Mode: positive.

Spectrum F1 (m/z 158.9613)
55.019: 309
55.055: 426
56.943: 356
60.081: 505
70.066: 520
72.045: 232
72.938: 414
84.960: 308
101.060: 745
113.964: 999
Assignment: Likely inorganic or metal-containing ion. This scan alone may not settle the call. (p = 0.78). Elutes at 15 s.

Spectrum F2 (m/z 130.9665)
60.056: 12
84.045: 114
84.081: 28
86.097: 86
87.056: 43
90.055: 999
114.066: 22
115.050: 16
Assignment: Likely iron adduct ion: FeC2H5NO2+. This scan alone may not settle the call. (p = 0.95). Elutes at 15 s.

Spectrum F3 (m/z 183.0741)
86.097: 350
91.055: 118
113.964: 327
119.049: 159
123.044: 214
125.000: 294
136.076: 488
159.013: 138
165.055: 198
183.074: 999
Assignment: Likely inorganic or metal-containing ion. This scan alone may not settle the call. (p = 0.78). Elutes at 16 s.

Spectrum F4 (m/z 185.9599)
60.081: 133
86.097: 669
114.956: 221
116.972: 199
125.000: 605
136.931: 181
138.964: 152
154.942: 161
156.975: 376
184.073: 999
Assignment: Likely inorganic or metal-containing ion. (p = 0.80). Elutes at 16 s.

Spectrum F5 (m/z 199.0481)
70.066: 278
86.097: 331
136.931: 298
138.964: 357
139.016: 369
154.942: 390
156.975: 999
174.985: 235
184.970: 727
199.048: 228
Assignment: No confident formula. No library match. Elutes at 17 s.

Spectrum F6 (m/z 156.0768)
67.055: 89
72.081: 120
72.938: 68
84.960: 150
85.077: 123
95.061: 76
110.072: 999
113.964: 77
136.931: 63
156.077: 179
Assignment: Neutral losses: CH2O2 to 110.072. Fragments: 110.072 C5H8N3+, 85.077 C4H9N2+, 72.081 C4H10N+, 67.055 C5H7+. Tentatively histidine, NC(Cc1c[nH]cn1)C(=O)O (C6H9N3O2, [M+H]+). (p = 0.52). Elutes at 17 s.
Ranked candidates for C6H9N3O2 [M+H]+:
histidine, NC(Cc1c[nH]cn1)C(=O)O, p=0.52
other, p=0.48

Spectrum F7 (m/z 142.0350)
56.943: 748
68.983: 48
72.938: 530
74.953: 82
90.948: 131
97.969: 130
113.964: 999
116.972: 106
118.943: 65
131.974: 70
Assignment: Likely inorganic or metal-containing ion. (p = 0.80). Elutes at 17 s.

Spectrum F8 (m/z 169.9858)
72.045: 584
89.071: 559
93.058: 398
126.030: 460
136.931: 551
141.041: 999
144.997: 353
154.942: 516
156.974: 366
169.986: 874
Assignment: No confident formula. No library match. Elutes at 17 s.

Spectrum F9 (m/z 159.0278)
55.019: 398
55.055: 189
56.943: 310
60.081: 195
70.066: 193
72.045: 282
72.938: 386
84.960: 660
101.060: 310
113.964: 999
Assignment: Best ion formula, uncertain: C5H4N4NaO+. Another ion of the same compound would help confirm this. Some main peaks are unassigned, so the spectrum may be mixed. Elutes at 17 s.

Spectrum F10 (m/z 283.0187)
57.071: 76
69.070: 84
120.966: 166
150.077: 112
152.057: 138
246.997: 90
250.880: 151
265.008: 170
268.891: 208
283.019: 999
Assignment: Neutral losses: H2O to 265.008, 2 H2O to 246.997, C6H10O5 to 120.966. Peaks explained: 265.008 C6H11NaO8P+, 69.070 C5H9+, 57.071 C4H9+. Ion C6H13NaO9P+, likely [M+Na]+ of C6H13O9P; structure open. Elutes at 17 s.

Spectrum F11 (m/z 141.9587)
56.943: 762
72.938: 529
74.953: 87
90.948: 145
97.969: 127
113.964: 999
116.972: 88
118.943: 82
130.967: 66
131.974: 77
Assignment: Likely inorganic or metal-containing ion. (p = 0.80). Elutes at 18 s.

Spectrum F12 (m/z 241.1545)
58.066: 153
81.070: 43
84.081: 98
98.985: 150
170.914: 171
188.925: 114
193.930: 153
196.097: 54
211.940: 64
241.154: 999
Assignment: Neutral losses: C2H7N to 196.097. Best ion formula, uncertain: C12H21N2O3+. This scan alone may not settle the call. Elutes at 18 s.

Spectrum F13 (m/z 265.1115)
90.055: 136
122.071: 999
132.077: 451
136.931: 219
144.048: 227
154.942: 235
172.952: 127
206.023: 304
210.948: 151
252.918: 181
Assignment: Fragments: 144.048 C6H10NOS+, 122.071 C6H8N3+. The ion is C12H17N4OS+. Some main peaks are unassigned, so the spectrum may be mixed. Elutes at 19 s.

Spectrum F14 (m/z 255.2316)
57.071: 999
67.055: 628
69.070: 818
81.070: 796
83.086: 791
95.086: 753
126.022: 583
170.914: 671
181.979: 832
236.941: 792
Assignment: Low-mass fragments fit 81.070 C6H9+, 69.070 C5H9+, 57.071 C4H9+. No confident formula. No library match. Elutes at 19 s.

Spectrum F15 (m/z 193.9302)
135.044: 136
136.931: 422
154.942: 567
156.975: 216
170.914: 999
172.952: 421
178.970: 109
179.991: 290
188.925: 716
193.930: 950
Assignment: Likely iron adduct ion: FeC3H5NO3Cl+. This scan alone may not settle the call. (p = 0.80). Elutes at 19 s.

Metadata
Organism: Mus musculus
Instrument: Q Exactive
Preparation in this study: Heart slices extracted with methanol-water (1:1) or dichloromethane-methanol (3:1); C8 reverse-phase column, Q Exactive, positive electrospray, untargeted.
Extract: dichloromethane-methanol (3:1)
Method: C8 column, positive mode, Q Exactive
Material: heart slices
Title: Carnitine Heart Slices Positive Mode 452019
